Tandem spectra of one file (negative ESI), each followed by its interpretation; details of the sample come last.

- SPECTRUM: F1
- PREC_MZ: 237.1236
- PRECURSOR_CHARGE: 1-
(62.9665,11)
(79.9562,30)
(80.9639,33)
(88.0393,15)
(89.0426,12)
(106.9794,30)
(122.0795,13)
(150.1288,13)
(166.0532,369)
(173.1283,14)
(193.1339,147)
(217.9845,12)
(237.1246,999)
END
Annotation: Best ion formula, uncertain: C12H17N2O3-. A better scan would help confirm this. tR 149 s. Collision energy 35.

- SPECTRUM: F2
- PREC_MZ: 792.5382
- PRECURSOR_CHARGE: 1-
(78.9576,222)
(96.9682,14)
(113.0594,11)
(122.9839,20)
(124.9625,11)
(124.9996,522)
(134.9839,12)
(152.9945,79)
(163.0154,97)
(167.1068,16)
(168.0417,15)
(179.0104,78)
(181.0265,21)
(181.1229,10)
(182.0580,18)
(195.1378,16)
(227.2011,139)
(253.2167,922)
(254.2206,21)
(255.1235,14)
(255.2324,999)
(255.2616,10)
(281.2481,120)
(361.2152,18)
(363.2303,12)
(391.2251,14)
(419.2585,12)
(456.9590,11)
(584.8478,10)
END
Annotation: Tentatively CCCCCCCCCCCCCCCC(=O)OCC(COP(=O)(O)OCCNC(=O)OCCOC)OC(=O)CCCCCCCCCCCCCCC or a related isomer (C41H80NO11P, [M-H]-). tR 162 s. Collision energy 35.
Assigned peaks: 281.2481 C18H33O2-; 255.2324 C16H31O2-; 253.2167 C16H29O2-; 227.2011 C14H27O2-
Chance of each structure for C41H80NO11P [M-H]-: CCCCCCCCCCCCCCCC(=O)OCC(COP(=O)(O)OCCNC(=O)OCCOC)OC(=O)CCCCCCCCCCCCCCC (0.51); not listed (0.49)

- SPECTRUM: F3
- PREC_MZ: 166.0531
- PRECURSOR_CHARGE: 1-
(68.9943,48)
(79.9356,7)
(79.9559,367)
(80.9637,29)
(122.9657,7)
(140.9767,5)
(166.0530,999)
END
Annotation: Likely inorganic or metal-containing ion. A better scan would help confirm this. tR 149 s. Collision energy 35.

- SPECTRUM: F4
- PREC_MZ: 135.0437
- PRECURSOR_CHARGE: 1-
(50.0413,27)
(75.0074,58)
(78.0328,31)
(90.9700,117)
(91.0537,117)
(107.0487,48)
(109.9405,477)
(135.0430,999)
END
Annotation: Mass differences fit CO to 107.0487, CO2 to 91.0537. No formula scored well. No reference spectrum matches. tR 136 s. Collision energy 35.

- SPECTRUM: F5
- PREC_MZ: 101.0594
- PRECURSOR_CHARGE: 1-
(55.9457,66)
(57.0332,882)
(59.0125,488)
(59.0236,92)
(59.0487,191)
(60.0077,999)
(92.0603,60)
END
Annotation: Mass differences fit C2H2O to 59.0487, C3H6 to 59.0125. No formula scored well. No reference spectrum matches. tR 165 s. Collision energy 35.

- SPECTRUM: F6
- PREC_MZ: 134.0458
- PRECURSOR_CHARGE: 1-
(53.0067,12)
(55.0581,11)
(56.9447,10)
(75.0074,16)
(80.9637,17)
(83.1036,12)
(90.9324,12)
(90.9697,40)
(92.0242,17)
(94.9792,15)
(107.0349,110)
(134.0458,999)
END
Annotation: Ion formula C4H8NO4-; adduct and structure open. A better scan would help confirm this. tR 156 s. Collision energy 35.

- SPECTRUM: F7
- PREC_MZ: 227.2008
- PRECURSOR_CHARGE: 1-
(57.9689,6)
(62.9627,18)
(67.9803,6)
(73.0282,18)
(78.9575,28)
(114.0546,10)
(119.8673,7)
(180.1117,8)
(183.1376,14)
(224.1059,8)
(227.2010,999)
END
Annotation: Best ion formula, uncertain: C14H27O2-. A better scan would help confirm this. tR 149 s. Collision energy 35.

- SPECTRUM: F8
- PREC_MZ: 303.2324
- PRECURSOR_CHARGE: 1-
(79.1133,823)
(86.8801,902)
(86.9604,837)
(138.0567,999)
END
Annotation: Best ion formula, uncertain: C20H31O2-. Much of the strong signal is not assigned to this ion. tR 140 s. Collision energy 35.

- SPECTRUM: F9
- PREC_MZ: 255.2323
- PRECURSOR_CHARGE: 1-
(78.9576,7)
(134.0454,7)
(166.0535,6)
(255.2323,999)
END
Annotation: Best ion formula, uncertain: C16H31O2-. tR 152 s. Collision energy 35.

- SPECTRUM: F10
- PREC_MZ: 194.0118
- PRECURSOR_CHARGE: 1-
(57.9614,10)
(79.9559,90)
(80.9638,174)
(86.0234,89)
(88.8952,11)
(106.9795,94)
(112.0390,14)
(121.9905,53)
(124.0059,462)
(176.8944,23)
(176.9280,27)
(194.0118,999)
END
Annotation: C5H8NO5S-; most likely C5H9NO5S as [M-H]-. No structure assigned. tR 162 s. Collision energy 35.

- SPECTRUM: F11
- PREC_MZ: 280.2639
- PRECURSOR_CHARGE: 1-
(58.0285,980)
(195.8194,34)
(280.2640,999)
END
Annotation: Ion formula C18H34NO-; adduct and structure open. A better scan would help confirm this. tR 146 s. Collision energy 35.

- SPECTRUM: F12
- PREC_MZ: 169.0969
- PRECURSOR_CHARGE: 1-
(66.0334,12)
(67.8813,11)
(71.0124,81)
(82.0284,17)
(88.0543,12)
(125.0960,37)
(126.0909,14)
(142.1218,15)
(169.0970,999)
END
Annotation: Best ion formula, uncertain: C8H13N2O2-. This spectrum alone may not be enough to confirm it. tR 130 s. Collision energy 35.

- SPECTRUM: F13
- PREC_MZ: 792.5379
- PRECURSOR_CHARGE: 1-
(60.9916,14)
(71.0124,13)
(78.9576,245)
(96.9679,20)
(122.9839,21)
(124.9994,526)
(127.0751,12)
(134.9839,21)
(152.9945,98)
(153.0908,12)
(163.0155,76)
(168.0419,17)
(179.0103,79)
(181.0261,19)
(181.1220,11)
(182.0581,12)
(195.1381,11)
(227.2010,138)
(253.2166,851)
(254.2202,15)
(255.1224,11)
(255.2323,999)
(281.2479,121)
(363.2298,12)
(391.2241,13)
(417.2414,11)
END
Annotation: Tentatively CCCCCCCCCCCCCCCC(=O)OCC(COP(=O)(O)OCCNC(=O)OCCOC)OC(=O)CCCCCCCCCCCCCCC or a related isomer (C41H80NO11P, [M-H]-). tR 136 s. Collision energy 35.
Assigned peaks: 281.2479 C18H33O2-; 255.2323 C16H31O2-; 253.2166 C16H29O2-; 227.2010 C14H27O2-
Chance of each structure for C41H80NO11P [M-H]-: CCCCCCCCCCCCCCCC(=O)OCC(COP(=O)(O)OCCNC(=O)OCCOC)OC(=O)CCCCCCCCCCCCCCC (0.51); not listed (0.49)

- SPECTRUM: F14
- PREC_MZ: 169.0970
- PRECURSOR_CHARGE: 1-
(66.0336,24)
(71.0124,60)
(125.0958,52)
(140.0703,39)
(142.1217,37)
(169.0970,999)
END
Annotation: Best ion formula, uncertain: C8H13N2O2-. This spectrum alone may not be enough to confirm it. tR 155 s. Collision energy 35.

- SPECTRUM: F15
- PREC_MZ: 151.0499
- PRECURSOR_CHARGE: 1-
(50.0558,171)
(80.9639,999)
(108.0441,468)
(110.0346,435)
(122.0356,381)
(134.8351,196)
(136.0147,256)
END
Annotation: Mass differences fit HNCO to 108.0441. Small ions: 122.0356 C5H4N3O-. No formula scored well. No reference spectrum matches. tR 165 s. Collision energy 40.

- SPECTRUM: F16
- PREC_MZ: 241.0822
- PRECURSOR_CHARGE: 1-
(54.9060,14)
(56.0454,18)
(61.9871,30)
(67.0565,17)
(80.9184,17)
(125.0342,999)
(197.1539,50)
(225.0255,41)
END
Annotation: [M-H]- of C10H14N2O5, probably Thymidine, Cc1cn(C2CC(O)C(CO)O2)c(=O)[nH]c1=O. tR 143 s. Collision energy 35.

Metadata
Species: Mus musculus
MS platform: Thermo Q Exactive Orbitrap
Preparation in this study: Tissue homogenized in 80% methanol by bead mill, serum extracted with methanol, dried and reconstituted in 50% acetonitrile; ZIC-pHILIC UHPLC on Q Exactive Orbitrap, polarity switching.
Sample: time: embryonic day 15; health: normal pregnancy (euglycemic); genotype: wild type dam; treatment: 13C-glucose infusion of dam for 3 hours; material: fetal brain
Dataset: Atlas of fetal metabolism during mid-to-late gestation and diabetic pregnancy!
